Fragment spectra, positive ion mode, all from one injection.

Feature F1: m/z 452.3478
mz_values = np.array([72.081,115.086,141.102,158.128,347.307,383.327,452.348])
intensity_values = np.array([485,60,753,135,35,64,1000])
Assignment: Candidate ion formulas, none certain: C25H46N3O4+ (score 0.31, explains 100%). By mass alone: 115.086 C5H11N2O+, 72.081 C4H10N+. Retention time: 9.8 min.

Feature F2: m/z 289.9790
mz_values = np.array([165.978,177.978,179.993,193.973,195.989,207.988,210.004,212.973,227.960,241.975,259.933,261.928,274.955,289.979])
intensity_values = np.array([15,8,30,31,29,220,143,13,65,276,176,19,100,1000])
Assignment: Reads as inorganic or metal-containing ion. Confidence 0.80. Retention time: 10.1 min.

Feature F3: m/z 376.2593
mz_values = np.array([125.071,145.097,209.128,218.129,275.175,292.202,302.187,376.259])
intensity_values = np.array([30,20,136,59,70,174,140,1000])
ann = ["C6H9N2O+","C6H13N2O2+","C11H17N2O2+ (C10H17NO lost)","C12H16N3O+ (C9H18O2 lost)","C16H23N2O2+ (C5H11NO lost)","C16H26N3O2+ (C5H8O lost)","C17H24N3O2+ (C4H10O lost)","C21H34N3O3+ precursor"]
Assignment: Tentatively CC(C)(C)C(=O)Nc1cc(NC(=O)C(C)(C)C)cc(NC(=O)C(C)(C)C)c1 (C21H33N3O3, [M+H]+). Confidence 0.68. Retention time: 9.7 min.
Ranked candidates for C21H33N3O3 [M+H]+: CC(C)(C)C(=O)Nc1cc(NC(=O)C(C)(C)C)cc(NC(=O)C(C)(C)C)c1 (68%) | other (32%)

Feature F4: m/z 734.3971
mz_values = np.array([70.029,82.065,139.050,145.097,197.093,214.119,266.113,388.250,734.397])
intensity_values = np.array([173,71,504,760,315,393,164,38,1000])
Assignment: By mass alone: 82.065 C5H8N+, 70.029 C3H4NO+. Retention time: 10.1 min.

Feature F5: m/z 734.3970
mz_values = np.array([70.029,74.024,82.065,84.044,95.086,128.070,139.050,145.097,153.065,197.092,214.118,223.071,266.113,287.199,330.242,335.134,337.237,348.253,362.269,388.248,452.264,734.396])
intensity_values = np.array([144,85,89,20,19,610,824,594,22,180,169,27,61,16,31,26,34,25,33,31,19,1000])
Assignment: By mass alone: 82.065 C5H8N+, 74.024 C2H4NO2+, 70.029 C3H4NO+. Retention time: 9.8 min.

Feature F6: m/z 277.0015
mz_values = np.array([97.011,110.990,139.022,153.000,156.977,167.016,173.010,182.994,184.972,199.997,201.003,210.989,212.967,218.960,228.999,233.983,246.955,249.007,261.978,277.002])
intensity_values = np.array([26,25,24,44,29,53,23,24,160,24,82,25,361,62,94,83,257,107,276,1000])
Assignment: Reads as inorganic or metal-containing ion. Confidence 0.80. Retention time: 9.8 min.

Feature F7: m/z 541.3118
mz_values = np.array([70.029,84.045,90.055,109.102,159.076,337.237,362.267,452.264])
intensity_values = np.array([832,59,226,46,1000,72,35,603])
ann = ["C3H4NO+","C4H6NO+","C3H8NO2+","C8H13+","C6H11N2O3+","C20H33O4+","","C24H38NO7+ (C3H7NO2 lost)"]
Assignment: Tentative composition C27H45N2O9+. Confidence 0.68. Retention time: 10.2 min.

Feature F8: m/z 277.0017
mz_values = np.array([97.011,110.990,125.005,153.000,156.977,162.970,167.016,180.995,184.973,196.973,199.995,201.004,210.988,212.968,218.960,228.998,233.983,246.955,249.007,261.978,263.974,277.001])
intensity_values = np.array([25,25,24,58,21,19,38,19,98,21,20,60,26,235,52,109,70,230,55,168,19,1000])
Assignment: Reads as inorganic or metal-containing ion. Confidence 0.80. Retention time: 9.8 min.

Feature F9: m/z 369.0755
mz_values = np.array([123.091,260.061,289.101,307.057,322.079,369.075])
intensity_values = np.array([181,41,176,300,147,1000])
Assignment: Candidate ion formulas, none certain: C15H17N2O7S+ (score 0.12, explains 100%). Retention time: 10.1 min.

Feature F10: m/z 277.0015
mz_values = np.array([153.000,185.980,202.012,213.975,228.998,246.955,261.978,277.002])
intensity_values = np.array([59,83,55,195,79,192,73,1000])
ann = ["C7H5O2S+ (C3H8OS2 lost)","","","","C9H9O3S2+ (CH4S lost)","C8H7O3S3+ (C2H6 lost)","","C10H13O3S3+ precursor"]
Assignment: C10H13O3S3+; most likely C10H12O3S3 as [M+H]+. No structure assigned. Confidence 0.88. Retention time: 10.1 min.
Ranked candidates for C10H12O3S3 [M+H]+: COC1=C(SC)C(=O)C(SC)=C(SC)C1=O (in silico) (22%) | other (78%)

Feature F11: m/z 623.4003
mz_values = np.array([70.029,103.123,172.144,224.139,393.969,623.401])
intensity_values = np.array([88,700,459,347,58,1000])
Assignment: By mass alone: 103.123 C5H15N2+, 70.029 C3H4NO+. Retention time: 9.9 min.

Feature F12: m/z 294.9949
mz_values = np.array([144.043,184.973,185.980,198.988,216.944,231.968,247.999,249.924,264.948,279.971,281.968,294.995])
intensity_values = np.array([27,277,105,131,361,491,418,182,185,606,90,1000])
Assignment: Reads as inorganic or metal-containing ion. Confidence 0.80. Retention time: 10.0 min.

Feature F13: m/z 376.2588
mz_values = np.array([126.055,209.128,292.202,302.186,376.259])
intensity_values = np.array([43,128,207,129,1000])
ann = ["C6H8NO2+","C11H17N2O2+ (C10H17NO lost)","C16H26N3O2+ (C5H8O lost)","C17H24N3O2+ (C4H10O lost)","C21H34N3O3+ precursor"]
Assignment: [M+H]+ of C21H33N3O3, probably CC(C)(C)C(=O)Nc1cc(NC(=O)C(C)(C)C)cc(NC(=O)C(C)(C)C)c1. Confidence 0.71. Retention time: 9.8 min.
Ranked candidates for C21H33N3O3 [M+H]+: CC(C)(C)C(=O)Nc1cc(NC(=O)C(C)(C)C)cc(NC(=O)C(C)(C)C)c1 (71%) | other (29%)

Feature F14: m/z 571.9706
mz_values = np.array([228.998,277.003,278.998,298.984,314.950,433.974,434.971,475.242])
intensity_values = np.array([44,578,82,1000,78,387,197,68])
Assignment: Reads as inorganic or metal-containing ion. Confidence 0.80. Retention time: 9.9 min.

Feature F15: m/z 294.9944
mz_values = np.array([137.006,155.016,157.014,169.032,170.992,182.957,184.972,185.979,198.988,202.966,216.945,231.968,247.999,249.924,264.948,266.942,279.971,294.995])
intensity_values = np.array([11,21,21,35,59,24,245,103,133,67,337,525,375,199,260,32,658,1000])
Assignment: Reads as inorganic or metal-containing ion. Confidence 0.80. Retention time: 10.0 min.

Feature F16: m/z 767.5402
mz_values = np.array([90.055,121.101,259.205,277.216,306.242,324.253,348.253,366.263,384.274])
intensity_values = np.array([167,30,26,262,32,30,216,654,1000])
ann = ["C3H8NO2+","","","C18H29O2+","","","C21H34NO3+","C21H36NO4+","C21H38NO5+"]
Assignment: Tentative composition C42H75N2O10+. Confidence 0.71. Retention time: 10.5 min.

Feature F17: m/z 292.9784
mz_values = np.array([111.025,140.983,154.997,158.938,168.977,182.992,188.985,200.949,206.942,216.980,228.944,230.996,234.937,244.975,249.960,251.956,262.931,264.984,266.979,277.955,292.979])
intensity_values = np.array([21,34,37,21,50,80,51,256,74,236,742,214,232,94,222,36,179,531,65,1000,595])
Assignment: Reads as inorganic or metal-containing ion. Confidence 0.80. Retention time: 10.8 min.

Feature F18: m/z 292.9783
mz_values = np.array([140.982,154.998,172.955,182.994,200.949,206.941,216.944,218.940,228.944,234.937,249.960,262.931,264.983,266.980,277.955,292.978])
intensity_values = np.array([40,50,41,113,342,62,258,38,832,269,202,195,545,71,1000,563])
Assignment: Reads as inorganic or metal-containing ion. Confidence 0.80. Retention time: 10.8 min.

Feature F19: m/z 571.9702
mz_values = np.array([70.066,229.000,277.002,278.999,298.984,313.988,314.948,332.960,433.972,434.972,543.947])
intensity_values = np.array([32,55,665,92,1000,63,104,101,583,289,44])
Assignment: Reads as inorganic or metal-containing ion. Confidence 0.80. Retention time: 9.9 min.

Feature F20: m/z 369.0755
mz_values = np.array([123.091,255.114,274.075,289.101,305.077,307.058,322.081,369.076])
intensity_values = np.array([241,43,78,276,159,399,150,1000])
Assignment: Candidate ion formulas, none certain: C15H17N2O7S+ (score 0.18, explains 93%). Retention time: 10.1 min.

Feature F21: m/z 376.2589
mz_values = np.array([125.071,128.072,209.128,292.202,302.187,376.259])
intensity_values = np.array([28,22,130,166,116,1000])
ann = ["C6H9N2O+","C6H10NO2+","C11H17N2O2+ (C10H17NO lost)","C16H26N3O2+ (C5H8O lost)","C17H24N3O2+ (C4H10O lost)","C21H34N3O3+ precursor"]
Assignment: [M+H]+ of C21H33N3O3, probably CC(C)(C)C(=O)Nc1cc(NC(=O)C(C)(C)C)cc(NC(=O)C(C)(C)C)c1. Class: Benzene and substituted derivatives. Confidence 0.72. Retention time: 9.8 min.
Ranked candidates for C21H33N3O3 [M+H]+: CC(C)(C)C(=O)Nc1cc(NC(=O)C(C)(C)C)cc(NC(=O)C(C)(C)C)c1 (72%) | other (28%)

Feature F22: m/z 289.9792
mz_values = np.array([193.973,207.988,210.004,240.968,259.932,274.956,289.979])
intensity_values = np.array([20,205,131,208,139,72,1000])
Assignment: Reads as inorganic or metal-containing ion. A better scan would help confirm this. Confidence 0.78. Retention time: 10.1 min.

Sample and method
Species: Burkholderia cenocepacia
Acquired on: impact II
Preparation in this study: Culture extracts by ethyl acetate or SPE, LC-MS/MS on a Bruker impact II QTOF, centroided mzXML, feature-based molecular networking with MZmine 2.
Medium: LB
Extract: solid-phase extraction
Strain: J21315
Time: 24 h
Study: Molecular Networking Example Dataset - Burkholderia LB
